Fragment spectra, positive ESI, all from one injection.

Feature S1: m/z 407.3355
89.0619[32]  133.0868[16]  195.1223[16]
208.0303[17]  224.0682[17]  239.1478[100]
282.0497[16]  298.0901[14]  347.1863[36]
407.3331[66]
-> Fragments with one fitting formula: 133.0868 C6H13O3+. Often a marker: 133.0868 (polyethylene glycol unit); isomers are possible. No confident formula. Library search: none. RT 1.8 min.

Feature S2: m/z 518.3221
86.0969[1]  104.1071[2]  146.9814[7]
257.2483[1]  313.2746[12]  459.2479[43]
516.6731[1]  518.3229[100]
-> A weak lead: LPC 16:0, C24H50NO7P, [M+Na]+. RT 1.6 min.
Peak assignments: m/z 518.3229 C24H50NNaO7P+ precursor; m/z 459.2479 C21H41NaO7P+ (loss of C3H9N); m/z 313.2746 C19H37O3+; m/z 146.9814 C2H5NaO4P+

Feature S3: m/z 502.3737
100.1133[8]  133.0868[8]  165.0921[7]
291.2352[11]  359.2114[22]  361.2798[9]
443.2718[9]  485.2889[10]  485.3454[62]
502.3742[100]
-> [M+NH4]+ of C27H48O7; a weak lead is CCCCCCCCCc1ccc(OCCOCCOCCOCCOCCOCCO)cc1 or something close to it. This scan alone may not settle the call. RT 1.6 min.
Peak assignments: m/z 502.3742 C27H52NO7+ precursor; m/z 485.3454 C27H49O7+ (loss of NH3); m/z 165.0921 C10H13O2+
Possible structures for C27H48O7 [M+NH4]+ (probability): CCCCCCCCCc1ccc(OCCOCCOCCOCCOCCOCCO)cc1, p=0.30; CCCCCCC(C)(C)c1ccc(OCCOCCOCCOCCOCCOCCO)cc1, p=0.04; CCC(C)CCC(CC)c1ccc(OCCOCCOCCOCCOCCOCCO)cc1, p=0.04; CCCCCC(C)(CC)c1ccc(OCCOCCOCCOCCOCCOCCO)cc1, p=0.03; something else, p=0.59

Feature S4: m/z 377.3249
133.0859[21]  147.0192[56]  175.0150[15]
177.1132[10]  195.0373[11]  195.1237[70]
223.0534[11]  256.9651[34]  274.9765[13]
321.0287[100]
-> Best ion formula, uncertain: C21H45O5+. RT 2.2 min.

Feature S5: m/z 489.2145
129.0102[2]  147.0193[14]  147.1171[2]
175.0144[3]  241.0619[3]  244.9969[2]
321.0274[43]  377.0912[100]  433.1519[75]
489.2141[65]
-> Best ion formula, uncertain: C23H39O7P2+. This ion alone may not settle the call. RT 2.2 min.
Peak assignments: m/z 489.2141 C23H39O7P2+ precursor; m/z 433.1519 C19H31O7P2+ (loss of C4H8); m/z 377.0912 C15H23O7P2+; m/z 321.0274 C11H15O7P2+

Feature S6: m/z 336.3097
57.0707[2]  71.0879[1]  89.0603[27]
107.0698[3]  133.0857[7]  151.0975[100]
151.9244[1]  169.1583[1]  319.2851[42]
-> Likely Triethylene Glycol Monododecyl Ether, CCCCCCCCCCCCOCCOCCOCCO or a close isomer (C18H38O4, [M+NH4]+). Class: Organooxygen compounds. RT 1.9 min.
Peak assignments: m/z 319.2851 C18H39O4+ (loss of NH3); m/z 151.0975 C6H15O4+
Possible structures for C18H38O4 [M+NH4]+ (probability): Triethylene Glycol Monododecyl Ether, CCCCCCCCCCCCOCCOCCOCCO, p=0.70; 2-[2-[2-(10-methylundecoxy)ethoxy]ethoxy]ethanol, CC(C)CCCCCCCCCOCCOCCOCCO, p=0.06; 2-[2-[2-(3-methylundecoxy)ethoxy]ethoxy]ethanol, CCCCCCCCC(C)CCOCCOCCOCCO, p=0.05; 2-[2-[2-(9-methylundecoxy)ethoxy]ethoxy]ethanol, CCC(C)CCCCCCCCOCCOCCOCCO, p=0.04; 2-[2-[2-(5-methylundecoxy)ethoxy]ethoxy]ethanol, CCCCCCC(C)CCCCOCCOCCOCCO, p=0.03; something else, p=0.12

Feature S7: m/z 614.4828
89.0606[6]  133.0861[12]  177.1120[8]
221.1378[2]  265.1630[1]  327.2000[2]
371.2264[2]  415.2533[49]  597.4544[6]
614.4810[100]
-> Ion C31H68NO10+, likely [M+NH4]+ of C31H64O10; structure open. RT 2.0 min.
Peak assignments: m/z 614.4810 C31H68NO10+ precursor; m/z 597.4544 C31H65O10+ (loss of NH3); m/z 415.2533 C18H39O10+; m/z 371.2264 C16H35O9+; m/z 221.1378 C10H21O5+; m/z 177.1120 C8H17O4+; m/z 133.0861 C6H13O3+; m/z 89.0606 C4H9O2+
Possible structures for C31H64O10 [M+NH4]+ (probability): CCCCCCCCCCCCCOCCOCCOCCOCCOCCOCCOCCOCCOCCO, p=0.05; CCCCCCCC(CCCCC)OCCOCCOCCOCCOCCOCCOCCOCCOCCO, p=0.05; CCCCCCCCCCCC(C)OCCOCCOCCOCCOCCOCCOCCOCCOCCO (in silico), p=0.03; something else, p=0.87

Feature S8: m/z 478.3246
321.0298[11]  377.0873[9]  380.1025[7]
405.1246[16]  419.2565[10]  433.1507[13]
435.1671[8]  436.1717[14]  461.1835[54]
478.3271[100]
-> Best ion formula, uncertain: C24H49NO6P+. This ion alone may not settle the call. Some main peaks are unassigned, so the spectrum may be mixed. RT 1.7 min.

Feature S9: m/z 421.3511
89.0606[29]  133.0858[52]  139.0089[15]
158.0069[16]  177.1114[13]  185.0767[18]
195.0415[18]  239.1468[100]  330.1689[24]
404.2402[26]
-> Ion C23H49O6+, likely [M+H]+ of C23H48O6; structure open. RT 2.2 min.

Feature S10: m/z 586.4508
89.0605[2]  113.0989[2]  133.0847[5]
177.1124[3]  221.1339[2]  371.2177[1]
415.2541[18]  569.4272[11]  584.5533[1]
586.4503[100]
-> [M+NH4]+ of C29H60O10; a weak lead is CCCCCCCCCCCOCCOCCOCCOCCOCCOCCOCCOCCOCCO or something close to it. Class: Organooxygen compounds. RT 1.4 min.
Peak assignments: m/z 586.4503 C29H64NO10+ precursor; m/z 569.4272 C29H61O10+ (loss of NH3); m/z 415.2541 C18H39O10+; m/z 221.1339 C17H17+; m/z 177.1124 C8H17O4+; m/z 89.0605 C4H9O2+
Possible structures for C29H60O10 [M+NH4]+ (probability): CCCCCCCCCCCOCCOCCOCCOCCOCCOCCOCCOCCOCCO, p=0.24; CCCCCCCCCC(C)OCCOCCOCCOCCOCCOCCOCCOCCOCCO (in silico), p=0.05; something else, p=0.71

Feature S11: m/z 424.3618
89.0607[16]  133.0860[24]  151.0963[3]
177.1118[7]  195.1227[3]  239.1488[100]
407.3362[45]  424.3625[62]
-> Likely Laureth-5, CCCCCCCCCCCCOCCOCCOCCOCCOCCO or a close isomer (C22H46O6, [M+NH4]+). Class: Organooxygen compounds. RT 1.8 min.
Peak assignments: m/z 424.3625 C22H50NO6+ precursor; m/z 407.3362 C22H47O6+ (loss of NH3); m/z 239.1488 C10H23O6+
Possible structures for C22H46O6 [M+NH4]+ (probability): Laureth-5, CCCCCCCCCCCCOCCOCCOCCOCCOCCO, p=0.78; CCCCCCCCCCC(C)OCCOCCOCCOCCOCCO, p=0.04; something else, p=0.18

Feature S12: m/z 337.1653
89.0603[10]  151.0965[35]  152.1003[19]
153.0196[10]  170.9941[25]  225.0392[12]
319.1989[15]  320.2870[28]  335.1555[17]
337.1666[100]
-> Fragments with one fitting formula: 89.0603 C4H9O2+. Often a marker: 89.0603 (polyethylene glycol unit); isomers are possible. No confident formula. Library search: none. RT 2.0 min.

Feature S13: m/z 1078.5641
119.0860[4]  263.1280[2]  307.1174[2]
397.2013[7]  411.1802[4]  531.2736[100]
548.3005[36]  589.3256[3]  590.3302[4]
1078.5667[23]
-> Best ion formula, uncertain: C66H80NO12+. This ion alone may not settle the call. Some main peaks are unassigned, so the spectrum may be mixed. RT 2.2 min.

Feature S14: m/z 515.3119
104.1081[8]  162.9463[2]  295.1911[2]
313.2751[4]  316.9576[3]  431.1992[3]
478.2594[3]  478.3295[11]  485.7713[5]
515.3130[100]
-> Fragments with one fitting formula: 104.1081 C5H14NO+. Often a marker: 104.1081 (choline); isomers are possible. No confident formula. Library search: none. RT 1.7 min.

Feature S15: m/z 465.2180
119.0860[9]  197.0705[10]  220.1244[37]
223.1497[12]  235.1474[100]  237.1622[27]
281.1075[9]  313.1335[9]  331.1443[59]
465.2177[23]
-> Fragments with one fitting formula: 119.0860 C9H11+. Formula candidates: C27H33N2O3S+ (score 0.09, explains 88%). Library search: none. RT 2.0 min.

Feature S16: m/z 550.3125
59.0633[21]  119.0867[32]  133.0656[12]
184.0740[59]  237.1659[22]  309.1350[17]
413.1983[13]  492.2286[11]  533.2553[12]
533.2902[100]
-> Losses from the precursor: NH3 to 533.2902. Fragments with one fitting formula: 119.0867 C9H11+. No confident formula. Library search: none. RT 1.9 min.

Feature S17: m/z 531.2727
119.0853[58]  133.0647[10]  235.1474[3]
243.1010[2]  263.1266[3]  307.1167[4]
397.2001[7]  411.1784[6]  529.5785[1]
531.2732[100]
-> Best ion formula, uncertain: C33H39O6+. This ion alone may not settle the call. RT 2.3 min.
Peak assignments: m/z 531.2732 C33H39O6+ precursor; m/z 411.1784 C24H27O6+; m/z 397.2001 C24H29O5+; m/z 307.1167 C16H19O6+; m/z 263.1266 C15H19O4+; m/z 235.1474 C18H19+; m/z 133.0647 C9H9O+; m/z 119.0853 C9H11+

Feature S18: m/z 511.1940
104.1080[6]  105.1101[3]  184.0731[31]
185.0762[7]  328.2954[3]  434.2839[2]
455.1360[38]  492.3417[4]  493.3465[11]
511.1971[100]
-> Losses from the precursor: C4H8 to 455.1360. Fragments with one fitting formula: 104.1080 C5H14NO+. Often a marker: 104.1080 (choline); isomers are possible. No confident formula. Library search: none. RT 2.2 min.

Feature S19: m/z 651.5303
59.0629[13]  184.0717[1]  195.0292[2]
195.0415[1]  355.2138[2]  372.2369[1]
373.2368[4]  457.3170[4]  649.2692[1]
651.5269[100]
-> Best ion formula, uncertain: C38H71N2O6+. This ion alone may not settle the call. RT 1.9 min.

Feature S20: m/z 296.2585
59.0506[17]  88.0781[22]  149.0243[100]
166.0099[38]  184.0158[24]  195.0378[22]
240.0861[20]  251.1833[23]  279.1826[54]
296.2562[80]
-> No confident formula. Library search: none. RT 1.6 min.

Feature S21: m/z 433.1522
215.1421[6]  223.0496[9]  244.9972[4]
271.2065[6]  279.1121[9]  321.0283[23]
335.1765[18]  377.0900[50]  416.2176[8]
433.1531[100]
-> Best ion formula, uncertain: C24H27NaO4P+. This ion alone may not settle the call. RT 2.3 min.
Peak assignments: m/z 433.1531 C24H27NaO4P+ precursor; m/z 377.0900 C20H19NaO4P+ (loss of C4H8); m/z 321.0283 C16H11NaO4P+; m/z 279.1121 C13H21NaO3P+; m/z 244.9972 C10H7NaO4P+; m/z 223.0496 C9H13NaO3P+

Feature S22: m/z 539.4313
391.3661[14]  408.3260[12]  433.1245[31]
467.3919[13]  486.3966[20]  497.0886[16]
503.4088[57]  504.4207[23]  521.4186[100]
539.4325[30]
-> Best ion formula, uncertain: C32H59O6+. This scan alone may not settle the call. RT 1.6 min.
Peak assignments: m/z 539.4325 C32H59O6+ precursor; m/z 521.4186 C32H57O5+ (loss of H2O); m/z 504.4207 C32H56O4+•; m/z 503.4088 C32H55O4+ (loss of 2 H2O); m/z 467.3919 C32H51O2+ (loss of H8O4); m/z 408.3260 C25H44O4+•

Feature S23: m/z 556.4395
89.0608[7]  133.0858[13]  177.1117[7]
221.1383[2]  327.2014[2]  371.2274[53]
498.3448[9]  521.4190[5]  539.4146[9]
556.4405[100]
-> Likely Octaethylene glycol monododecyl ether, CCCCCCCCCCCCOCCOCCOCCOCCOCCOCCOCCOCCO or a close isomer (C28H58O9, [M+NH4]+). Class: Organooxygen compounds. RT 1.7 min.
Peak assignments: m/z 556.4405 C28H62NO9+ precursor; m/z 539.4146 C28H59O9+ (loss of NH3); m/z 371.2274 C16H35O9+; m/z 327.2014 C14H31O8+; m/z 177.1117 C8H17O4+; m/z 133.0858 C6H13O3+; m/z 89.0608 C4H9O2+
Possible structures for C28H58O9 [M+NH4]+ (probability): Octaethylene glycol monododecyl ether, CCCCCCCCCCCCOCCOCCOCCOCCOCCOCCOCCOCCO, p=0.70; something else, p=0.30

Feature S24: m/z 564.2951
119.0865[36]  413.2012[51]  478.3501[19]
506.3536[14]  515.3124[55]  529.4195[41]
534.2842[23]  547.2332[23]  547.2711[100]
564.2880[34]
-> Losses from the precursor: NH3 to 547.2711. Fragments with one fitting formula: 119.0865 C9H11+. No confident formula. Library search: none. RT 1.7 min.

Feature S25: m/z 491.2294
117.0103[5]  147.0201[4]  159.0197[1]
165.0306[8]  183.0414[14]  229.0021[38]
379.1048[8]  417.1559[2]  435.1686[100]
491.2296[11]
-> Best ion formula, uncertain: C23H41O7P2+. Class: Benzene and substituted derivatives. RT 2.0 min.
Peak assignments: m/z 491.2296 C23H41O7P2+ precursor; m/z 435.1686 C19H33O7P2+ (loss of C4H8); m/z 379.1048 C15H25O7P2+; m/z 229.0021 C5H11O6P2+; m/z 165.0306 C5H10O4P+

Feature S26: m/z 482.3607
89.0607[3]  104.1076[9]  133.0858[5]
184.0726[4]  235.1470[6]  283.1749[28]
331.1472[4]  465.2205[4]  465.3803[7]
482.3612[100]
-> Ion C24H53NO6P+, likely [M+H]+ of C24H52NO6P; structure open. RT 2.0 min.

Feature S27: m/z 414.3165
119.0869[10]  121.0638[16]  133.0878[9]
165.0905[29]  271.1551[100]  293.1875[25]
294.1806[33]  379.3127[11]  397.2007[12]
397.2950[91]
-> [M+NH4]+ of C23H40O5; a weak lead is CCCCCCC(C)(C)c1ccc(OCCOCCOCCOCCO)cc1 or something close to it. RT 1.7 min.
Peak assignments: m/z 397.2950 C23H41O5+ (loss of NH3); m/z 271.1551 C14H23O5+; m/z 165.0905 C10H13O2+; m/z 121.0638 C8H9O+; m/z 119.0869 C9H11+
Possible structures for C23H40O5 [M+NH4]+ (probability): CCCCCCC(C)(C)c1ccc(OCCOCCOCCOCCO)cc1, p=0.41; nonoxynol 4, CCCCCCCCCc1ccc(OCCOCCOCCOCCO)cc1, p=0.10; something else, p=0.49

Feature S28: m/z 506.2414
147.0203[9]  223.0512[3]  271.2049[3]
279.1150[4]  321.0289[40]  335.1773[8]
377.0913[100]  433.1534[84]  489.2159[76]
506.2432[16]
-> Ion C23H42NO7P2+, likely [M+NH4]+ of C23H38O7P2; structure open. RT 2.2 min.
Peak assignments: m/z 506.2432 C23H42NO7P2+ precursor; m/z 489.2159 C23H39O7P2+ (loss of NH3); m/z 433.1534 C19H31O7P2+ (loss of C4H11N); m/z 377.0913 C15H23O7P2+; m/z 321.0289 C11H15O7P2+; m/z 147.0203 C5H8O3P+
Possible structures for C23H38O7P2 [M+NH4]+ (probability): CC(C)(C)c1cc(C(C)(C)C)c(OP2OCC3(CO2)COP(=O)(O)OC3)c(C(C)(C)C)c1 (in silico), p=0.18; something else, p=0.82

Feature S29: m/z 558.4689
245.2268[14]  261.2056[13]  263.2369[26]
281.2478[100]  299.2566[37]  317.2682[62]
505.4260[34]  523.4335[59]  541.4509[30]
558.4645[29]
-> Best ion formula, uncertain: C32H64NO6+. RT 2.0 min.
Peak assignments: m/z 541.4509 C32H61O6+ (loss of NH3); m/z 523.4335 C32H59O5+ (loss of H2O + NH3); m/z 505.4260 C32H57O4+ (loss of 2 H2O + NH3); m/z 317.2682 C18H37O4+; m/z 299.2566 C18H35O3+; m/z 281.2478 C18H33O2+; m/z 263.2369 C18H31O+; m/z 261.2056 C14H29O4+; m/z 245.2268 C18H29+

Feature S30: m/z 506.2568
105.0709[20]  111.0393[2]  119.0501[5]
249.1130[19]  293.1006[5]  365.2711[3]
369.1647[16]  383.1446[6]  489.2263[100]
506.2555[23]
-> Best ion formula, uncertain: C30H36NO6+. RT 1.6 min.
Peak assignments: m/z 506.2555 C30H36NO6+ precursor; m/z 489.2263 C30H33O6+ (loss of NH3); m/z 293.1006 C15H17O6+; m/z 249.1130 C14H17O4+; m/z 119.0501 C8H7O+; m/z 105.0709 C8H9+

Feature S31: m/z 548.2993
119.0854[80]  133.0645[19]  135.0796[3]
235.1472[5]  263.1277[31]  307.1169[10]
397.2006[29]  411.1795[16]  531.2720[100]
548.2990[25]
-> Ion C33H42NO6+, likely [M+NH4]+ of C33H38O6; structure open. RT 2.3 min.
Peak assignments: m/z 548.2990 C33H42NO6+ precursor; m/z 531.2720 C33H39O6+ (loss of NH3); m/z 411.1795 C24H27O6+; m/z 397.2006 C24H29O5+; m/z 307.1169 C16H19O6+; m/z 263.1277 C15H19O4+; m/z 235.1472 C18H19+; m/z 133.0645 C9H9O+; m/z 119.0854 C9H11+

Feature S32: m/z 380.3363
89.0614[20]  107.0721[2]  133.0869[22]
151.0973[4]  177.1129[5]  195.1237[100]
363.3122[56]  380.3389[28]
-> Likely 3,6,9,12-Tetraoxatetracosan-1-ol, CCCCCCCCCCCCOCCOCCOCCOCCO or a close isomer (C20H42O5, [M+NH4]+). Class: Organooxygen compounds. RT 1.9 min.
Peak assignments: m/z 380.3389 C20H46NO5+ precursor; m/z 363.3122 C20H43O5+ (loss of NH3); m/z 195.1237 C8H19O5+; m/z 151.0973 C6H15O4+
Possible structures for C20H42O5 [M+NH4]+ (probability): 3,6,9,12-Tetraoxatetracosan-1-ol, CCCCCCCCCCCCOCCOCCOCCOCCO, p=0.79; 2-[2-[2-[2-(3-methylundecoxy)ethoxy]ethoxy]ethoxy]ethanol, CCCCCCCCC(C)CCOCCOCCOCCOCCO, p=0.04; something else, p=0.17

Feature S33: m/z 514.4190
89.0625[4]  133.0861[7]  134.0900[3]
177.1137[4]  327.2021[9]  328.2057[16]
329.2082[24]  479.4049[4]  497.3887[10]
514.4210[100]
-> Best ion formula, uncertain: C26H58NO8+. What was isolated is the M+2 isotope of that ion. RT 1.7 min.

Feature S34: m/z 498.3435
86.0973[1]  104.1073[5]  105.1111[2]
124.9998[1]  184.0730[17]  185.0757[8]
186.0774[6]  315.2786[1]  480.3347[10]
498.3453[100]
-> Best ion formula, uncertain: C24H51NO7P+. What was isolated is the M+2 isotope of that ion. RT 1.7 min.

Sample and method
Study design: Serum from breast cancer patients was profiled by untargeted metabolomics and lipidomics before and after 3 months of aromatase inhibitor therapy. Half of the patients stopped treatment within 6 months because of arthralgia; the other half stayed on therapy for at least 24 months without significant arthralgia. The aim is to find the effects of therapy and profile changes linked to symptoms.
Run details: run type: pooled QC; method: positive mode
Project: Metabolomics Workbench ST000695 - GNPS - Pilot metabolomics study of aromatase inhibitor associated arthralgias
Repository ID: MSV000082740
